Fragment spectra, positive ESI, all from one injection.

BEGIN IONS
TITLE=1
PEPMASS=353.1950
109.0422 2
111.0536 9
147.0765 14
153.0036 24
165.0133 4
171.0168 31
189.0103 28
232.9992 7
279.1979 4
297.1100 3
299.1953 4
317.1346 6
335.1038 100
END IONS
The ion is C19H29O6+. This scan alone may not settle the call. Much of the strong signal is not assigned to this ion. Retention 6.1 min.

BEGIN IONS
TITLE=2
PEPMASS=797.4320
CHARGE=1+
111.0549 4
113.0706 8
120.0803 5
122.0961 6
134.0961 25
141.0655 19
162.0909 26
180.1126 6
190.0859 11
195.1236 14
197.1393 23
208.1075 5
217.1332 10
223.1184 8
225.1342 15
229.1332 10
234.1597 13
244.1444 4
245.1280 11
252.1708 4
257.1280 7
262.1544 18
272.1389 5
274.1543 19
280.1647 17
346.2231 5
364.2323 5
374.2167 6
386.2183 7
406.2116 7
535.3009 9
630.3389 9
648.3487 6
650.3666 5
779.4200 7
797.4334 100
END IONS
Losses from the precursor: H2O to 779.4200. By mass alone: 141.0655 C6H9N2O2+, 134.0961 C9H12N+, 122.0961 C8H12N+, 120.0803 C8H10N+, 113.0706 C5H9N2O+, 111.0549 C5H7N2O+. Retention 5.9 min.

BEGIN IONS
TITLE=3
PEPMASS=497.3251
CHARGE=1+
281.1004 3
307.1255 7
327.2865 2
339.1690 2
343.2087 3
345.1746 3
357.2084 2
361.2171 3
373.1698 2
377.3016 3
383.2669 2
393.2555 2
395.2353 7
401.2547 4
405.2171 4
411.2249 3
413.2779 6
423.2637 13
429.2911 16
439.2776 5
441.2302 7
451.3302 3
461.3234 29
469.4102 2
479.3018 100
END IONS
The ion is C31H45O5+. This scan alone may not settle the call. Much of the strong signal is not assigned to this ion. Retention 5.9 min.

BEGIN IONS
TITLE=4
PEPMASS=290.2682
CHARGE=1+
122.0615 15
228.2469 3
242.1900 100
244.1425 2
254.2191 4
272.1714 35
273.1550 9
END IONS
Tentative composition C16H36NO3+. This scan alone may not settle the call. Much of the strong signal is not assigned to this ion. Retention 5.9 min.

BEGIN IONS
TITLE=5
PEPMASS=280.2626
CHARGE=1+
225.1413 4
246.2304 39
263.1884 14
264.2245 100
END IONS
The ion is C18H34NO+. This scan alone may not settle the call. Much of the strong signal is not assigned to this ion. Retention 6.0 min.

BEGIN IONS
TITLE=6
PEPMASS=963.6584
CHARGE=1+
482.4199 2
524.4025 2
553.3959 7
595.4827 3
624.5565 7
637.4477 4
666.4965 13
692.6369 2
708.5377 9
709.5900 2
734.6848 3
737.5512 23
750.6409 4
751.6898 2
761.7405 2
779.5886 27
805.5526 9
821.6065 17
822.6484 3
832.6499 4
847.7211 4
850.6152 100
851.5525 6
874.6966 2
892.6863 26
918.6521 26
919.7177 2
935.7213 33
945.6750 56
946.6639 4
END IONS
Ion C48H87N10O10+, likely [2M+H]+ of C24H43N5O5; structure open. Another ion of the same compound would help confirm this. Retention 5.8 min.

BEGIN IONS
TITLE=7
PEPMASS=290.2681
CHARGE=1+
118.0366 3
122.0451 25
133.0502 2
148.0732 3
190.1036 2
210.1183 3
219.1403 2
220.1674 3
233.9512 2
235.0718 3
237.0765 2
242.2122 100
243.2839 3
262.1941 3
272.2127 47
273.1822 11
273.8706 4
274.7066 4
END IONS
Tentative composition C16H36NO3+. This scan alone may not settle the call. Retention 6.1 min.

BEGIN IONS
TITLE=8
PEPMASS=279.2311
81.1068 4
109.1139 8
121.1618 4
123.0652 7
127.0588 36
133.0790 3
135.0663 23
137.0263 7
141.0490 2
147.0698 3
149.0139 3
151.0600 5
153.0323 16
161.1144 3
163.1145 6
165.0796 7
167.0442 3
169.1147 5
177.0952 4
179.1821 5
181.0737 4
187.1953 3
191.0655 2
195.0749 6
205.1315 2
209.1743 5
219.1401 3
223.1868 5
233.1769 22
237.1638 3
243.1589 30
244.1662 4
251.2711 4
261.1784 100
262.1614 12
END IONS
The ion is C18H31O2+. This scan alone may not settle the call. Much of the strong signal is not assigned to this ion. Retention 5.9 min.

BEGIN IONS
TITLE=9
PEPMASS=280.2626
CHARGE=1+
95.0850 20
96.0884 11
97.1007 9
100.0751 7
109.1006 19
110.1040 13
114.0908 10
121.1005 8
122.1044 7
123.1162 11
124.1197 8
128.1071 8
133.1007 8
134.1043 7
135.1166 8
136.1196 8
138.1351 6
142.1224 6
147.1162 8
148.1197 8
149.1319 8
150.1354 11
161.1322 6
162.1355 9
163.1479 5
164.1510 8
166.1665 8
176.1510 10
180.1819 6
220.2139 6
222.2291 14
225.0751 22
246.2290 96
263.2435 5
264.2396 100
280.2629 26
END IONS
The ion is C18H34NO+. This scan alone may not settle the call. Much of the strong signal is not assigned to this ion. Retention 6.0 min.

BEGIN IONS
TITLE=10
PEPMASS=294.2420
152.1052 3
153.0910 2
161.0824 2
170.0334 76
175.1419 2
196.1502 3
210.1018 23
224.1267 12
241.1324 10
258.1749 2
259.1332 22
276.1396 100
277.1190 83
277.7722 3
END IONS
The ion is C18H32NO2+. This scan alone may not settle the call. Much of the strong signal is not assigned to this ion. Retention 5.8 min.

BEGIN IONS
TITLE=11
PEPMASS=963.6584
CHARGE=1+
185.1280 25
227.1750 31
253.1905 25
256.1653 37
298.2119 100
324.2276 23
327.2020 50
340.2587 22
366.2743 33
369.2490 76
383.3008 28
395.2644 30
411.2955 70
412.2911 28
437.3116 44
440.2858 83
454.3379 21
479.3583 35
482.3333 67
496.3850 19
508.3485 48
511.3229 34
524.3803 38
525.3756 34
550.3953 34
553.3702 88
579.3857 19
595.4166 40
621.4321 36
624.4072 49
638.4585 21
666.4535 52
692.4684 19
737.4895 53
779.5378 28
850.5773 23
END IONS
Ion C48H87N10O10+, likely [2M+H]+ of C24H43N5O5; structure open. Another ion of the same compound would help confirm this. Retention 5.8 min.
Peaks:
- m/z 185.1280 C9H17N2O2+
- m/z 227.1750 C12H23N2O2+
- m/z 253.1905 C14H25N2O2+
- m/z 256.1653 C12H22N3O3+
- m/z 298.2119 C15H28N3O3+
- m/z 324.2276 C17H30N3O3+
- m/z 340.2587 C18H34N3O3+
- m/z 366.2743 C20H36N3O3+
- m/z 383.3008 C20H39N4O3+

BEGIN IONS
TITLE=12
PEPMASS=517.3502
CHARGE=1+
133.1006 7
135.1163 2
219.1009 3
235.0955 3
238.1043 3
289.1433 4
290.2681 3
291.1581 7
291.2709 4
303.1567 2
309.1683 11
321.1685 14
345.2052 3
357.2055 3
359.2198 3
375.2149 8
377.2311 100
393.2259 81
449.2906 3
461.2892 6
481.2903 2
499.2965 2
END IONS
Ion C31H49O6+, likely [M+H]+ of C31H48O6; structure open. Retention 6.0 min.
Peaks:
- m/z 133.1006 C10H13+
- m/z 291.1581 C17H23O4+
- m/z 309.1683 C17H25O5+
- m/z 321.1685 C18H25O5+ loss of C13H24O
- m/z 375.2149 C22H31O5+ loss of C9H18O
- m/z 377.2311 C22H33O5+ loss of C9H16O
- m/z 393.2259 C22H33O6+ loss of C9H16
- m/z 461.2892 C27H41O6+ loss of C4H8

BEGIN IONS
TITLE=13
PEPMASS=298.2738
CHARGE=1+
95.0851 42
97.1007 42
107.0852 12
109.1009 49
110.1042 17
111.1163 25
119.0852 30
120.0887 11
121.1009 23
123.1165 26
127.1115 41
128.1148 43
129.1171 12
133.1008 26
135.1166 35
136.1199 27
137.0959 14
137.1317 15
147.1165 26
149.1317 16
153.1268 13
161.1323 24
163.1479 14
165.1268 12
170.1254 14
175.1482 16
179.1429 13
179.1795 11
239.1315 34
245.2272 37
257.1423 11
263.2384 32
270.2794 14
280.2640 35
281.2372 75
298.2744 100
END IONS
Tentative composition C18H36NO2+. Retention 5.9 min.
Peaks:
- m/z 95.0851 C7H11+
- m/z 97.1007 C7H13+
- m/z 107.0852 C8H11+ loss of C10H25NO2
- m/z 109.1009 C8H13+ loss of C10H23NO2
- m/z 111.1163 C8H15+ loss of C10H21NO2
- m/z 119.0852 C9H11+ loss of C9H25NO2
- m/z 121.1009 C9H13+ loss of C9H23NO2
- m/z 123.1165 C9H15+ loss of C9H21NO2
- m/z 127.1115 C8H15O+ loss of C10H21NO
- m/z 133.1008 C10H13+ loss of C8H23NO2
- m/z 135.1166 C10H15+ loss of C8H21NO2
- m/z 137.0959 C9H13O+ loss of C9H23NO
- m/z 137.1317 C10H17+ loss of C8H19NO2
- m/z 147.1165 C11H15+ loss of C7H21NO2
- m/z 149.1317 C11H17+ loss of C7H19NO2
- m/z 153.1268 C10H17O+ loss of C8H19NO
- m/z 161.1323 C12H17+ loss of C6H19NO2
- m/z 163.1479 C12H19+ loss of C6H17NO2
- m/z 179.1795 C13H23+ loss of C5H13NO2
- m/z 270.2794 C17H36NO+ loss of CO
- m/z 280.2640 C18H34NO+ loss of H2O
- m/z 298.2744 C18H36NO2+ (precursor)

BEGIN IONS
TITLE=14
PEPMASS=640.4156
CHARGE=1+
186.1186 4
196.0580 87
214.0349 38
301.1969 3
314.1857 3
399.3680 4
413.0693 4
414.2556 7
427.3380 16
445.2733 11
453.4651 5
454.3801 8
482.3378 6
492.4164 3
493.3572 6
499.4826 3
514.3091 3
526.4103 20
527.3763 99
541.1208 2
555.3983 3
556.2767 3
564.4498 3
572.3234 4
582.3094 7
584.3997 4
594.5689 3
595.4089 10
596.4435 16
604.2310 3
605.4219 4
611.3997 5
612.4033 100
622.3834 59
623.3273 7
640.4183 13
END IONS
The ion is C33H58N3O9+. Likely class: Peptidomimetics. This scan alone may not settle the call. Retention 6.1 min.
Peaks:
- m/z 214.0349 C8H8NO6+
- m/z 526.4103 C30H56NO6+ loss of C3H2N2O3
- m/z 622.3834 C33H54N2O9+•
- m/z 640.4183 C33H58N3O9+ (precursor)

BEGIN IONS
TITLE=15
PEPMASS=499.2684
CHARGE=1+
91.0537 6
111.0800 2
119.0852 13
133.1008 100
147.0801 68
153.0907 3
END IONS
Tentative composition C29H39O7+. Retention 5.9 min.
Peaks:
- m/z 91.0537 C7H7+
- m/z 119.0852 C9H11+
- m/z 133.1008 C10H13+
- m/z 147.0801 C10H11O+

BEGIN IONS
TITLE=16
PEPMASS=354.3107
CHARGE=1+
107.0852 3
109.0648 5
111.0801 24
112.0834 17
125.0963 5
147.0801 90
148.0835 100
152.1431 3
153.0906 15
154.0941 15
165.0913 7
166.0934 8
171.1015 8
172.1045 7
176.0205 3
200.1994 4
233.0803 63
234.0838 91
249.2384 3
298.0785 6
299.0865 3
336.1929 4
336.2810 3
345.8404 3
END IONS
By mass alone: 125.0963 C8H13O+, 111.0801 C7H11O+, 109.0648 C7H9O+. Retention 6.1 min.

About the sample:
Source given for the study: soil microbial community
MS platform: LTQ Orbitrap Velos Pro
Time: 30 min after wet-up
Method: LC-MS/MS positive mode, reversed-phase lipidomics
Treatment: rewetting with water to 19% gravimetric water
Material: arid grassland soil
Study: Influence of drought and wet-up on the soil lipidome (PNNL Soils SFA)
